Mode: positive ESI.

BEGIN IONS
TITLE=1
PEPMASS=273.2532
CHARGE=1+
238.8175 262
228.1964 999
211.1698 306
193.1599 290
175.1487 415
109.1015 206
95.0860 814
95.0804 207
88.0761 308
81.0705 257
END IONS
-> Mass differences fit C2H7N to 228.1964. Tentative formulas, best first: C15H33N2O2+ (56% of fragment height). RT = 1.7 min

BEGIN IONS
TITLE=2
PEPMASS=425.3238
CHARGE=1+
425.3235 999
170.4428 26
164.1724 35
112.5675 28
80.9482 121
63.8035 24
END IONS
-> The ion is C23H46NaO5+. Another ion of the same compound would help confirm this. RT = 2.0 min

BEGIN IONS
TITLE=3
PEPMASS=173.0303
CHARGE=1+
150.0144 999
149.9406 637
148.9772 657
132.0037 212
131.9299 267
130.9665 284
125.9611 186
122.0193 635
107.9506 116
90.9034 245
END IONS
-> Reads as inorganic or metal-containing ion. RT = 10.5 min

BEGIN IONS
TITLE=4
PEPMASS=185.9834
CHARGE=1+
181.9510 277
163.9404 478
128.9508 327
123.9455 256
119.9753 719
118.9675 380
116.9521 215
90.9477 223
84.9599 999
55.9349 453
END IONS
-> Reads as inorganic or metal-containing ion. RT = 10.2 min

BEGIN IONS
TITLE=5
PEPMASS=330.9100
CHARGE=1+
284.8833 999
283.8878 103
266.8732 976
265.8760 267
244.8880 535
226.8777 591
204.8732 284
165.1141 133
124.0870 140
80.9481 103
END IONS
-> Reads as inorganic or metal-containing ion. RT = 6.0 min

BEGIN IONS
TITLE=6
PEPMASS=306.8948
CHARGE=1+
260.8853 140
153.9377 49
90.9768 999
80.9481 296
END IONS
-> Reads as inorganic or metal-containing ion. RT = 2.9 min

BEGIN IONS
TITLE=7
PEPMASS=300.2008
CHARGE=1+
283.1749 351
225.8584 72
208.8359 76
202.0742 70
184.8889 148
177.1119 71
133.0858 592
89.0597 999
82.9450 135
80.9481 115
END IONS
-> [M+NH4]+ of C12H26O7, probably Hexaethylene glycol, OCCOCCOCCOCCOCCOCCO. RT = 9.3 min.
Structure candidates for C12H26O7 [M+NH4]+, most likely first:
  Hexaethylene glycol, OCCOCCOCCOCCOCCOCCO (77%)
  none of these (23%)
Peak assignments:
  m/z 283.1749 C12H27O7+ (loss of NH3)
  m/z 133.0858 C6H13O3+ (loss of C6H17NO4)
  m/z 89.0597 C4H9O2+

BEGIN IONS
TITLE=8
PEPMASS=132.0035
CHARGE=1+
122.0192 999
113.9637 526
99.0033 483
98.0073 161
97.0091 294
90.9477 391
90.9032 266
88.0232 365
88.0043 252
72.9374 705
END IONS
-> Unassigned. RT = 7.1 min

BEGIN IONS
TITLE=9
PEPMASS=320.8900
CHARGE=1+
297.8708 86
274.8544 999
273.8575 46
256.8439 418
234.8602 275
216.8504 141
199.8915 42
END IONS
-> Reads as inorganic or metal-containing ion. RT = 3.0 min

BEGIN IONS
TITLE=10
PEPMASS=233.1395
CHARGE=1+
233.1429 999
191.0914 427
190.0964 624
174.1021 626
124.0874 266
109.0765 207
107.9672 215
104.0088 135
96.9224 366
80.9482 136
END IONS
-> No confident match or formula. RT = 9.8 min

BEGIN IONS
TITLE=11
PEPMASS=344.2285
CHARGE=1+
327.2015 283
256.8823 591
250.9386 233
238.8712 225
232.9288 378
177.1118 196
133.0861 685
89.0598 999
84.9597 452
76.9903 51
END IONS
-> Best ion formula, uncertain: C14H34NO8+. Another ion of the same compound would help confirm this. RT = 10.2 min.
Peak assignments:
  m/z 327.2015 C14H31O8+ (loss of NH3)
  m/z 177.1118 C8H17O4+ (loss of C6H17NO4)
  m/z 133.0861 C6H13O3+
  m/z 89.0598 C4H9O2+

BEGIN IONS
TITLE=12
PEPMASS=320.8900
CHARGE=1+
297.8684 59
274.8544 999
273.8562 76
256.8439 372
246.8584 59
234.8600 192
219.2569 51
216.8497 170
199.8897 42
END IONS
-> Reads as inorganic or metal-containing ion. RT = 6.0 min

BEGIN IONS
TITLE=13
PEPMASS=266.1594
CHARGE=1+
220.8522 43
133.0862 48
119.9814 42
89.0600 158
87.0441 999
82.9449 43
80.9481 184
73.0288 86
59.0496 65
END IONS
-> Tentative formulas, best first: C11H24NO6+ (50% of fragment height). Under C11H24NO6+: assigned ions: 133.0862 C6H13O3+, 89.0600 C4H9O2+, 87.0441 C4H7O2+, 73.0288 C3H5O2+, 59.0496 C3H7O+. RT = 4.5 min

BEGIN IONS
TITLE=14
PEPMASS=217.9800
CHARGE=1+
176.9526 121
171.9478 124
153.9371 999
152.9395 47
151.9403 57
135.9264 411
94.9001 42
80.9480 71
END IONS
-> Reads as inorganic or metal-containing ion. RT = 3.0 min

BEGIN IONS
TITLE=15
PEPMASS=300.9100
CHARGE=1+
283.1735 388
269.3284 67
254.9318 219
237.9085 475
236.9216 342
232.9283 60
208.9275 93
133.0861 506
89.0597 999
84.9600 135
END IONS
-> Reads as inorganic or metal-containing ion. This scan alone may not settle the call. RT = 10.5 min

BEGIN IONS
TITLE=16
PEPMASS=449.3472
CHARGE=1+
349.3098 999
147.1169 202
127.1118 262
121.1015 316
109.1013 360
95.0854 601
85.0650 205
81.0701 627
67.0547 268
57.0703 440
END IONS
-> Tentative formulas, best first: C24H49O7+ (100% of fragment height). The first would be C24H48O7 as [M+H]+. Under C24H49O7+: assigned ions: 349.3098 C23H41O2+, 147.1169 C11H15+, 127.1118 C8H15O+, 121.1015 C9H13+, 109.1013 C8H13+, 95.0854 C7H11+, 85.0650 C5H9O+, 81.0701 C6H9+, 67.0547 C5H7+, 57.0703 C4H9+. RT = 1.7 min

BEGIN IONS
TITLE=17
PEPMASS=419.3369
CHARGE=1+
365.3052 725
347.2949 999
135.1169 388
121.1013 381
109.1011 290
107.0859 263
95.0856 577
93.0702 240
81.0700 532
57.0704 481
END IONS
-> Best ion formula, uncertain: C23H47O6+. Another ion of the same compound would help confirm this. RT = 1.8 min.
Peak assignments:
  m/z 365.3052 C23H41O3+ (loss of 3 H2O)
  m/z 347.2949 C23H39O2+ (loss of H8O4)
  m/z 135.1169 C10H15+
  m/z 121.1013 C9H13+
  m/z 109.1011 C8H13+
  m/z 107.0859 C8H11+
  m/z 95.0856 C7H11+
  m/z 93.0702 C7H9+
  m/z 81.0700 C6H9+
  m/z 57.0704 C4H9+

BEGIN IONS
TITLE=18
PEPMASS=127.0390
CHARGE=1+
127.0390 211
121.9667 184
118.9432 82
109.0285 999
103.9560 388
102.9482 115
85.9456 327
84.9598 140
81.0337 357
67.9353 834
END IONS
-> The ion is C6H7O3+. Much of the strong signal is not assigned to this ion. RT = 12.0 min

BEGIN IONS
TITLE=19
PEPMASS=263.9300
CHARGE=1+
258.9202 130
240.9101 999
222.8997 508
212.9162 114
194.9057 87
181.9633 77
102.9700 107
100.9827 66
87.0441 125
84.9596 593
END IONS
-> Reads as inorganic or metal-containing ion. RT = 6.8 min

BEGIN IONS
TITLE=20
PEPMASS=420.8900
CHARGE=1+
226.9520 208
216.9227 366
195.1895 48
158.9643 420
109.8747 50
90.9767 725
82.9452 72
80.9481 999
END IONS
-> Reads as inorganic or metal-containing ion. RT = 2.9 min

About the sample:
Instrument: Q Exactive
Run type: blank
Method: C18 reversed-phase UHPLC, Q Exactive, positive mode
Study: EMP 500 Metabolomics
Keywords: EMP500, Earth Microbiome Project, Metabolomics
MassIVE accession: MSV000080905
